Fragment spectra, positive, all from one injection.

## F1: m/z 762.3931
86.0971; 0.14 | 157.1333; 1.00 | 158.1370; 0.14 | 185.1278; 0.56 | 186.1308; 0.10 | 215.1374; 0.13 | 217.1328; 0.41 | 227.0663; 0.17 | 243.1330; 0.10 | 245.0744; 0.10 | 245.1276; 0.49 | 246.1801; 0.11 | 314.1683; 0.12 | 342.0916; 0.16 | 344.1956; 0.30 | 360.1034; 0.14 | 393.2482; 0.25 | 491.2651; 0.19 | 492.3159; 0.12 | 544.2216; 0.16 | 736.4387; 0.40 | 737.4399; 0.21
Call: Small ions: 86.0971 C5H12N+. Eluted at 6.1 min.

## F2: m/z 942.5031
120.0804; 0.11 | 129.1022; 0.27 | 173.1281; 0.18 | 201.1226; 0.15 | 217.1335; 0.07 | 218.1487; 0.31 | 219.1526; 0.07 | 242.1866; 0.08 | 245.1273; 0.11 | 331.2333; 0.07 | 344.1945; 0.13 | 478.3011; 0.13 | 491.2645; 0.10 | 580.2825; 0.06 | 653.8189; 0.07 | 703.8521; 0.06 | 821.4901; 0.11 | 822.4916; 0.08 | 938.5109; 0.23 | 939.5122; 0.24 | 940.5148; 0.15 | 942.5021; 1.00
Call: Tentative composition C47H76NO18+. Another ion of the same compound would help confirm this. Eluted at 5.9 min.

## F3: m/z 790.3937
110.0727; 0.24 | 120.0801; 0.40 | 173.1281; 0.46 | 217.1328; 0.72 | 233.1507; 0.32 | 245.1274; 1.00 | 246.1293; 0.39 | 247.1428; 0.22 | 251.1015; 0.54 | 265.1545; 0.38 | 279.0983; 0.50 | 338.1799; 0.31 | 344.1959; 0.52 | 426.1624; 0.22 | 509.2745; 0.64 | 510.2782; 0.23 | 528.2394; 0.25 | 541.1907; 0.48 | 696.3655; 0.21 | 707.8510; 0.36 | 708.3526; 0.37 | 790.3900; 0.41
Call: Not annotated. Eluted at 5.9 min.

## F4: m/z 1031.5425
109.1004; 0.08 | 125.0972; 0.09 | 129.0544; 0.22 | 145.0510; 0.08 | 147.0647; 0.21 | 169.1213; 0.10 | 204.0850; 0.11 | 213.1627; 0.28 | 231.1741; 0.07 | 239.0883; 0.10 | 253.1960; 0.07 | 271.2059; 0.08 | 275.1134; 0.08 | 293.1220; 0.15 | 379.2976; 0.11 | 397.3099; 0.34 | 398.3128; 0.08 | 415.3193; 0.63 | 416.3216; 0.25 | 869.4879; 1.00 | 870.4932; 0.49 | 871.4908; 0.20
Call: [M+H-H2O]+ of C51H84O22; probably Protodioscin, CC(CCC1(O)OC2CC3C4CC=C5CC(OC6OC(CO)C(OC7OC(C)C(O)C(O)C7O)C(O)C6OC6OC(C)C(O)C(O)C6O)CCC5(C)C4CCC3(C)C2C1C)COC1OC(CO)C(O)C(O)C1O or a near isomer. Likely class: Steroids and steroid derivatives. This scan alone may not settle the call. Estimated probability 0.77. Eluted at 6.0 min.
Assigned peaks: 109.1004 C8H13+; 125.0972 C8H13O+; 129.0544 C6H9O3+; 147.0647 C6H11O4+; 169.1213 C10H17O2+; 213.1627 C16H21+; 231.1741 C16H23O+; 253.1960 C19H25+; 271.2059 C19H27O+; 275.1134 C12H19O7+; 293.1220 C12H21O8+; 379.2976 C27H39O+; 397.3099 C27H41O2+; 415.3193 C27H43O3+; 869.4879 C45H73O16+
Ranked candidates: CC1=C(CCC(C)COC2OC(CO)C(O)C(O)C2O)OC2CC3C4CC=C5CC(OC6OC(CO)C(O)C(OC7OC(C)C(O)C(O)C7O)C6OC6OC(C)C(O)C(O)C6O)CCC5(C)C4CCC3(C)C12 as [M+H]+, p=7%; Pseudoprotodioscin, CC1=C(CCC(C)COC2OC(CO)C(O)C(O)C2O)OC2CC3C4CC=C5CC(OC6OC(CO)C(OC7OC(C)C(O)C(O)C7O)C(O)C6OC6OC(C)C(O)C(O)C6O)CCC5(C)C4CCC3(C)C12 as [M+H]+, p=4%; CC(CCC1(O)OC2CC3C4CC=C5CC(OC6OC(CO)C(OC7OC(C)C(O)C(O)C7OC7OC(C)C(O)C(O)C7O)C(O)C6O)CCC5(C)C4CCC3(C)C2C1C)COC1OC(CO)C(O)C(O)C1O as [M+H-H2O]+, p=4%; Protodioscin, CC(CCC1(O)OC2CC3C4CC=C5CC(OC6OC(CO)C(OC7OC(C)C(O)C(O)C7O)C(O)C6OC6OC(C)C(O)C(O)C6O)CCC5(C)C4CCC3(C)C2C1C)COC1OC(CO)C(O)C(O)C1O as [M+H-H2O]+, p=3%; not listed, p=82%

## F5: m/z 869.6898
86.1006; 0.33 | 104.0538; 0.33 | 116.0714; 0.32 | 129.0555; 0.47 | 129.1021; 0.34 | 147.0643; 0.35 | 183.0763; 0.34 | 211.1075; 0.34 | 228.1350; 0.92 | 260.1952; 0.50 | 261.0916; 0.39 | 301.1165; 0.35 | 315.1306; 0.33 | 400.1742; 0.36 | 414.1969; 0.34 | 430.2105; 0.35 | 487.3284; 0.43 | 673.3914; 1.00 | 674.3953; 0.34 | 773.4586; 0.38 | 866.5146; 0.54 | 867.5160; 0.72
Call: Small ions: 129.0555 C6H9O3+, 116.0714 C5H10NO2+. Eluted at 6.2 min.

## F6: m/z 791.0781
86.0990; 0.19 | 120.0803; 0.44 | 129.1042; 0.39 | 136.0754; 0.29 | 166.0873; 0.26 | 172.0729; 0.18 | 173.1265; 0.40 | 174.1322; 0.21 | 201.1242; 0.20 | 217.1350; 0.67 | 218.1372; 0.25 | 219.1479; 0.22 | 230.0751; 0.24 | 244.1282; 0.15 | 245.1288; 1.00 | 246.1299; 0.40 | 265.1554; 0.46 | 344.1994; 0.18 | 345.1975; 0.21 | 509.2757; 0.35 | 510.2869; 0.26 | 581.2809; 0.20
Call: Small ions: 166.0873 C9H12NO2+. Eluted at 6.1 min.

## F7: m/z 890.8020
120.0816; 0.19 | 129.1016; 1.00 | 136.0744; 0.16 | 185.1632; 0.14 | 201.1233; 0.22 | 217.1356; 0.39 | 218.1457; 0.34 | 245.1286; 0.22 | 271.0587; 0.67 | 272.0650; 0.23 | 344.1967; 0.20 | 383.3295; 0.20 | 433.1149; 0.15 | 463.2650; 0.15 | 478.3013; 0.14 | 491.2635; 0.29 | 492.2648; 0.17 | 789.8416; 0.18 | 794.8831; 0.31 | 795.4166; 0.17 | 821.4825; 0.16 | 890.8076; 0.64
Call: Unassigned. Eluted at 6.1 min.

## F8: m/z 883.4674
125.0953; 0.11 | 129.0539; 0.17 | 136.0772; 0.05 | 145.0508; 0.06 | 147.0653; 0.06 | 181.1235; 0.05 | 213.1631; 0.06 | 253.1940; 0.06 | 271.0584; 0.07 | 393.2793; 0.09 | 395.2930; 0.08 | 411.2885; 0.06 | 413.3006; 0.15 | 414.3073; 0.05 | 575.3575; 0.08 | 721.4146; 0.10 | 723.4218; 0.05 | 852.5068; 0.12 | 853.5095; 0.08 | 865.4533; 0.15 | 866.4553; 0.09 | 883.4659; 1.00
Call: Tentative composition C45H71O17+. Estimated probability 0.76. Eluted at 5.8 min.
Assigned peaks: 125.0953 C8H13O+; 129.0539 C6H9O3+; 147.0653 C6H11O4+; 181.1235 C11H17O2+; 213.1631 C16H21+; 253.1940 C19H25+; 271.0584 C15H11O5+; 393.2793 C27H37O2+; 395.2930 C27H39O2+; 411.2885 C27H39O3+; 575.3575 C33H51O8+; 721.4146 C39H61O12+; 865.4533 C45H69O16+ (H2O lost); 883.4659 C45H71O17+ (precursor)
Ranked candidates: C=C1CCC2(OC1)OC1CC3C4CC=C5CC(OC6OC(CO)C(OC7OC(CO)C(O)C(O)C7O)C(O)C6OC6OC(C)C(O)C(O)C6O)CCC5(C)C4CCC3(C)C1C2C as [M+H]+, p=17%; 17-hydroxygracillin, CC1CCC2(OC1)OC1CC3C4CC=C5CC(OC6OC(CO)C(O)C(OC7OC(CO)C(O)C(O)C7O)C6OC6OC(C)C(O)C(O)C6O)CCC5(C)C4CCC3(C)C1(O)C2C as [M+H-H2O]+, p=4%; CC(CCC1(O)OC2CC3C4=CC=C5CC(OC6OC(CO)C(O)C(O)C6OC6OC(C)C(O)C(O)C6O)CCC5(C)C4CCC3(C)C2C1C)COC1OC(CO)C(O)C(O)C1O as [M+H-H2O]+, p=4%; not listed, p=75%

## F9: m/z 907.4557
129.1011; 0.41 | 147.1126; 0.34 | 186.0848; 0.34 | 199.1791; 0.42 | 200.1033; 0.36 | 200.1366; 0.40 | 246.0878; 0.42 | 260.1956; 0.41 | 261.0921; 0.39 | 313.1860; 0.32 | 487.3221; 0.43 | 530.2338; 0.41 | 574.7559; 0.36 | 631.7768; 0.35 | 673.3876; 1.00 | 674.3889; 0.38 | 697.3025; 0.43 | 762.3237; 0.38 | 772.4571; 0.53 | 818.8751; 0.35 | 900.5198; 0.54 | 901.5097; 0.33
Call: Small ions: 147.1126 C6H15N2O2+. Eluted at 6.1 min.

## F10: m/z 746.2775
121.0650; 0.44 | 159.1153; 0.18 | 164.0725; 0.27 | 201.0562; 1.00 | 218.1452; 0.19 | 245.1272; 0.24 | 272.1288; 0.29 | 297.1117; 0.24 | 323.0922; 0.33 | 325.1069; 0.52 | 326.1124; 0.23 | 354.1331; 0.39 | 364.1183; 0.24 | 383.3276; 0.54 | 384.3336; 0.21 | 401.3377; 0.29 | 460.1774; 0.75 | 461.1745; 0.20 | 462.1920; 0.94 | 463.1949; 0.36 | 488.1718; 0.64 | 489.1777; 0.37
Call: No confident match or formula. Eluted at 5.9 min.

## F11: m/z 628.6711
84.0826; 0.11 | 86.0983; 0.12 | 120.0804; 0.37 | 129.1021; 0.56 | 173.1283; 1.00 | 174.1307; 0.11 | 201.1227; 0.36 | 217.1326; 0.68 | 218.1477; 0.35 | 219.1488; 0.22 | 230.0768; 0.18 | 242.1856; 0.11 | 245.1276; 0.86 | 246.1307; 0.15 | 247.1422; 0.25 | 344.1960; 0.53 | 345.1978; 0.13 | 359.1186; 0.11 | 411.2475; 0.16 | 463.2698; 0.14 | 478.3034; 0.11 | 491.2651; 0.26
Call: No annotation. Eluted at 5.9 min.

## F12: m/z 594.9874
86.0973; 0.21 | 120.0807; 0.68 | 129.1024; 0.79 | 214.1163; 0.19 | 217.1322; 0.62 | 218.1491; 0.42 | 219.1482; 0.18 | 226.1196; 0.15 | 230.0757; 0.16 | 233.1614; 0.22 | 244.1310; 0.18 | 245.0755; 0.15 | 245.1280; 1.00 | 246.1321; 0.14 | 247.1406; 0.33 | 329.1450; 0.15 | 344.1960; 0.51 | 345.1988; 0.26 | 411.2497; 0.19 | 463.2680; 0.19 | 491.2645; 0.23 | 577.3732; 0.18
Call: Small ions: 86.0973 C5H12N+. Often a marker: 86.0973 (leucine or isoleucine immonium); isomers are possible. Eluted at 5.9 min.

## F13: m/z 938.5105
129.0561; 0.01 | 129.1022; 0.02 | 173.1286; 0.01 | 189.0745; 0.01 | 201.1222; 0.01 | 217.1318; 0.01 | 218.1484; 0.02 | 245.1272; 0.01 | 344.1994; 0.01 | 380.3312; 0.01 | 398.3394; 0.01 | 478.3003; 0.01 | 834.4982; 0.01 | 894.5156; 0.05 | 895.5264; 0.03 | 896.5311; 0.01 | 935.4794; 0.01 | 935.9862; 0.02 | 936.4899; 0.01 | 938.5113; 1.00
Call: Tentative composition C48H76NO17+. Eluted at 6.0 min.

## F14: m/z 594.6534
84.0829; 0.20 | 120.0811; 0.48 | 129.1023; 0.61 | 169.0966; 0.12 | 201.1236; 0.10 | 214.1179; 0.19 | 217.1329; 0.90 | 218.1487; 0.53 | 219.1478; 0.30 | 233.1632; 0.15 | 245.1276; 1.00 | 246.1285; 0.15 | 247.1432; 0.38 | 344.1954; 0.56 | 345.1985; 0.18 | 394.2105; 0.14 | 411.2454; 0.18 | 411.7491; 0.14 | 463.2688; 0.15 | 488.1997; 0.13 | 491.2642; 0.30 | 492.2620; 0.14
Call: Not annotated. Eluted at 5.9 min.

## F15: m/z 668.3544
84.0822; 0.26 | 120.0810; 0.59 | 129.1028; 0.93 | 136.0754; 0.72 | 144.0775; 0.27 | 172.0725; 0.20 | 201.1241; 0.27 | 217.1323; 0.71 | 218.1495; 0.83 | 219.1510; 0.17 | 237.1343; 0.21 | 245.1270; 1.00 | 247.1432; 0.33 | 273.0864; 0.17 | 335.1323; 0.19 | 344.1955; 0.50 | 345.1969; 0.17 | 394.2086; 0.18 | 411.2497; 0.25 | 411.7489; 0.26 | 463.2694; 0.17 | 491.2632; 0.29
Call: Not annotated. Eluted at 6.0 min.

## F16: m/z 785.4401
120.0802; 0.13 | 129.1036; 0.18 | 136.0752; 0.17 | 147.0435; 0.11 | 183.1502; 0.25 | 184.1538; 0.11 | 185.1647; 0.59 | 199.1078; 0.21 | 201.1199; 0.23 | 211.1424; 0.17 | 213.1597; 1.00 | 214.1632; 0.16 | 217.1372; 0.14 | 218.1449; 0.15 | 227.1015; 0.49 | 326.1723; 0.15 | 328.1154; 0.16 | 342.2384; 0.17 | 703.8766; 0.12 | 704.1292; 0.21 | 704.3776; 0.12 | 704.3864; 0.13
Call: Unknown. Eluted at 6.1 min.

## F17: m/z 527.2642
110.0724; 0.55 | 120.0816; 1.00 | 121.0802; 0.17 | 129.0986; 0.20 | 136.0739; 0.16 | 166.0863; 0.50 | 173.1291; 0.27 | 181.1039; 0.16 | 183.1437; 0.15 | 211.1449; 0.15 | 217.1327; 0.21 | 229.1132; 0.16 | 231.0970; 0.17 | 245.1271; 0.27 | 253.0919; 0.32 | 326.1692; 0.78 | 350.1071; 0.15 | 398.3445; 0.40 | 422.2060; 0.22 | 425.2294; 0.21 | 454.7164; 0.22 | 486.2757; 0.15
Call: No confident match or formula. Eluted at 6.0 min.

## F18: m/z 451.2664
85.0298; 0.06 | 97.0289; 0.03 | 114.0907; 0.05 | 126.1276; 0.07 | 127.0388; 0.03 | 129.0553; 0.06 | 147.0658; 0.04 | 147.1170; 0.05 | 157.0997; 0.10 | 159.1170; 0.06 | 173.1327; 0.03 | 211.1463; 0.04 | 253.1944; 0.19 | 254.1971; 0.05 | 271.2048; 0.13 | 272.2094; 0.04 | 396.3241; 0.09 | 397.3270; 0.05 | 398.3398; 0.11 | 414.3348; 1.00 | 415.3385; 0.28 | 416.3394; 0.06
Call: Neutral losses: C6H12O6 to 271.2048. Small ions: 159.1170 C12H15+, 129.0553 C6H9O3+, 126.1276 C8H16N+. Eluted at 5.6 min.

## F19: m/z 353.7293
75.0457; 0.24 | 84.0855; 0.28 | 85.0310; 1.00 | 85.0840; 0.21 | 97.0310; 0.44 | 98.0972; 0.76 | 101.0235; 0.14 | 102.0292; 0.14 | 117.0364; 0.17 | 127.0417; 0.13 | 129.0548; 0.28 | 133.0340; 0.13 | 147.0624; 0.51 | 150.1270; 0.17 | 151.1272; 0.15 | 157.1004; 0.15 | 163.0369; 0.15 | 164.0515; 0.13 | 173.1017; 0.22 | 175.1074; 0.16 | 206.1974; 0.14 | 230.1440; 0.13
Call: Small ions: 101.0235 C4H5O3+, 98.0972 C6H12N+. Eluted at 5.7 min.

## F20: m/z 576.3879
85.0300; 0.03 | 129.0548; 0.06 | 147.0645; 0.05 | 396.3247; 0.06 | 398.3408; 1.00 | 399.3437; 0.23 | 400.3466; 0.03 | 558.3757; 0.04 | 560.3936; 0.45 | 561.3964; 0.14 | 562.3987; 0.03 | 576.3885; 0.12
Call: Tentative composition C33H54NO7+. This scan alone may not settle the call. Estimated probability 0.74. Eluted at 5.6 min.
Assigned peaks: 129.0548 C6H9O3+; 147.0645 C6H11O4+; 396.3247 C27H42NO+; 398.3408 C27H44NO+; 558.3757 C33H52NO6+ (H2O lost); 576.3885 C33H54NO7+ (precursor)
Ranked candidates: 3beta-{O-glucopyranosyloxy}-22alphaN-spirosol-5-ene, CC1CCC2(NC1)OC1CC3C4CC=C5CC(OC6OC(CO)C(O)C(O)C6O)CCC5(C)C4CCC3(C)C1C2C as [M+H]+, p=15%; CC1CCC2(OC1)OC1CC3C4CC=C5CC(OC6OC7COC(C7O)C6O)CCC5(C)C4CCC3(C)C1C2C as [M+NH4]+, p=5%; not listed, p=80%

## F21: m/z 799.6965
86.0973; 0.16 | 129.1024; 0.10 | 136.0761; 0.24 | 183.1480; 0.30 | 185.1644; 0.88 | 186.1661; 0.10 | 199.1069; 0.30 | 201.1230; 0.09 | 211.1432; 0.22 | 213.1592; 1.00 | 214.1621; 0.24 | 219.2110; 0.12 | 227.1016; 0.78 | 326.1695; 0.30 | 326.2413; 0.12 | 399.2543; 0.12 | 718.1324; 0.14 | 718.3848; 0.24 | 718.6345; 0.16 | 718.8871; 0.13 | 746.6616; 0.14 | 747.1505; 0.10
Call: Small ions: 136.0761 C8H10NO+, 86.0973 C5H12N+. Often a marker: 136.0761 (tyrosine immonium), 86.0973 (leucine or isoleucine immonium); isomers are possible. Eluted at 6.0 min.

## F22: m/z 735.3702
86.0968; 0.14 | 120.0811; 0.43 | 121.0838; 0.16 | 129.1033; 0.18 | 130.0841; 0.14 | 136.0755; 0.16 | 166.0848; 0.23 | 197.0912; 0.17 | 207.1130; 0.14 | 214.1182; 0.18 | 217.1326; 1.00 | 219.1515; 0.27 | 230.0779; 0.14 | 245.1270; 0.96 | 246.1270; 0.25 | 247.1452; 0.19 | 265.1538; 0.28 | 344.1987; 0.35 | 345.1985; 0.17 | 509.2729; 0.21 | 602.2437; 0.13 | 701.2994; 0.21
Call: Small ions: 86.0968 C5H12N+. Eluted at 6.2 min.

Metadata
Sample origin: Solanum tuberosum
Instrument: maXis Impact
Run details: flesh color: Red; method: C18 reversed-phase, positive polarity, maXis Impact; material: potato tuber; strain: All Red; treatment: Microwaved
Study: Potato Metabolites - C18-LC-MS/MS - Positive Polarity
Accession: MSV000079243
